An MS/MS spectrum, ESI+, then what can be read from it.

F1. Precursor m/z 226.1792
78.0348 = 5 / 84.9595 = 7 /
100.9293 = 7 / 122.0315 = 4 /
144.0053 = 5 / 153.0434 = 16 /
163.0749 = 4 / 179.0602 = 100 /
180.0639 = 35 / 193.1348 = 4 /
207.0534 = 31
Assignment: Ion formula probably C13H24NO2+. Another ion of the same compound would help confirm this. Some main peaks are unassigned, so the spectrum may be mixed. Observed at 268 s.

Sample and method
Species: Pseudomonas aeruginosa
Acquired on: impact
Study design: Pseudomonas aeruginosa PAO1 was grown statically for 72 h in synthetic cystic fibrosis sputum medium (SCFM1) with or without 0.5% porcine gastric mucin. The study asks how mucin changes secondary metabolite production, including siderophores. Uninoculated medium controls and standard mixes were also run.
This injection: time: 72 h; strain: PAO1; medium: SCFM1 with 0.5% porcine gastric mucin
Dataset: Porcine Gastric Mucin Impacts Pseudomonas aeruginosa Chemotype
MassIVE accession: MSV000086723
